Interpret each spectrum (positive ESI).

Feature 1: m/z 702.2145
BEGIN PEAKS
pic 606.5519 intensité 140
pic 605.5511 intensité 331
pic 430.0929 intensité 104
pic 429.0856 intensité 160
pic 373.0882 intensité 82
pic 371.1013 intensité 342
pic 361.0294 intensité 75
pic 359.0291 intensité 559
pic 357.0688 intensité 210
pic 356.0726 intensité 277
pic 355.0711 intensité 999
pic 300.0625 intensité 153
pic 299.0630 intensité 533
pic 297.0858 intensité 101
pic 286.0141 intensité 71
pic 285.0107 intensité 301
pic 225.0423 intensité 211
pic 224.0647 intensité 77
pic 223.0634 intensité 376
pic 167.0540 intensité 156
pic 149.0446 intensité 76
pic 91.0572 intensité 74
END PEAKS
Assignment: Likely siloxane background ion. Observed at 10.0 min.

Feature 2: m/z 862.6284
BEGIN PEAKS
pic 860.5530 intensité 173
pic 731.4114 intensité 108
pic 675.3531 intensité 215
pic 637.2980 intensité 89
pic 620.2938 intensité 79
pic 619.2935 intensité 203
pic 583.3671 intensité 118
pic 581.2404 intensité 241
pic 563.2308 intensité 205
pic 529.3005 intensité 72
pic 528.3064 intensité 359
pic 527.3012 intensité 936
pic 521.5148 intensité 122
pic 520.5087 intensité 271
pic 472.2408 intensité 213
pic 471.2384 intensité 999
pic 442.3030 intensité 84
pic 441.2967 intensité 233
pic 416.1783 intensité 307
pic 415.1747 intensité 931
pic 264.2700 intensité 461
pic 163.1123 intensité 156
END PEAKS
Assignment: Lipid Hex2Cer 34:1;O2 (C46H87NO13, [M+H]+); chains and positions are not fixed. Observed at 10.1 min.

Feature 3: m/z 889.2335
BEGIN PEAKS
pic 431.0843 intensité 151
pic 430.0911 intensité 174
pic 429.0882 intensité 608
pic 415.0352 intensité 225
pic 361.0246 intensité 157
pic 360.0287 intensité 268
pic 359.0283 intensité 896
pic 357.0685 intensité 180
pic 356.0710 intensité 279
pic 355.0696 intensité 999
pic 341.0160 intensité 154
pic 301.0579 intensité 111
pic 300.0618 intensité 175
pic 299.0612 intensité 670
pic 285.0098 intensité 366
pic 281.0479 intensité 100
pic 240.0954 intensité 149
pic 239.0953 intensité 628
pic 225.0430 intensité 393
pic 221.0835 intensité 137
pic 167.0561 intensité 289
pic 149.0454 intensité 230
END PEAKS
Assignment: Likely siloxane background ion. Observed at 11.4 min.

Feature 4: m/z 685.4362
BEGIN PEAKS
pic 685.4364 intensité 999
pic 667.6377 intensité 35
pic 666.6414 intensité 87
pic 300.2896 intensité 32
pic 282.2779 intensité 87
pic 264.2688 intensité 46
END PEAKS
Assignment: The ion is C42H63NaO4P+. Another ion of the same compound would help confirm this. Observed at 11.7 min.

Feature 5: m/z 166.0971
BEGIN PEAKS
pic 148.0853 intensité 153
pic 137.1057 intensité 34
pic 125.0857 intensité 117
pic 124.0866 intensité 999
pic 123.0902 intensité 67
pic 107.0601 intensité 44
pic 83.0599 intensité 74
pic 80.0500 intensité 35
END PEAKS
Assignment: C8H12N3O+; most likely C8H11N3O as [M+H]+. No structure assigned. Observed at 13.1 min.
Peak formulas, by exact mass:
  83.0599 = C4H7N2+ (C4H5NO lost)
  107.0601 = C6H7N2+ (C2H5NO lost)
  124.0866 = C6H10N3+ (C2H2O lost)
Ranked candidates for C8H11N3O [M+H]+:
  N-(2,5-dimethylpyrimidin-4-yl)acetamide, CC(=O)Nc1nc(C)ncc1C (in silico): 9%
  CC(=O)Nc1cnc(C)nc1C (in silico): 4%
  CC(=O)Nc1nc(C)cnc1C (in silico): 4%
  other: 83%

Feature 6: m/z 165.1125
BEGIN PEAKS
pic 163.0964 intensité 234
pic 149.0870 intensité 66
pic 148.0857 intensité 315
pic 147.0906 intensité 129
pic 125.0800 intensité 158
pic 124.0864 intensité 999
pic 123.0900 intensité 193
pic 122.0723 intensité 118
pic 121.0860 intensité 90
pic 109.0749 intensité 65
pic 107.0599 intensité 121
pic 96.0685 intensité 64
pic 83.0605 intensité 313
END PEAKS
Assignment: Best ion formula, uncertain: C6H14N4Na+. This spectrum alone may not be enough to confirm it. Observed at 13.1 min.
Peak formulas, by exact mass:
  83.0605 = C4H7N2+ (C2H7N2Na lost)
  123.0900 = C5H12N2Na+ (CH2N2 lost)
  124.0864 = C6H10N3+ (H4NNa lost)

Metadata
Species: Homo sapiens
MS platform: maXis
Preparation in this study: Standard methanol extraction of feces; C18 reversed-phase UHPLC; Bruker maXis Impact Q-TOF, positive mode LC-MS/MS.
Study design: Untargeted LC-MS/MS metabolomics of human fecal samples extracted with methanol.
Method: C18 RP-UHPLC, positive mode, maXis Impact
Extract: methanol
Material: feces
Project: DDW fecal samples
MassIVE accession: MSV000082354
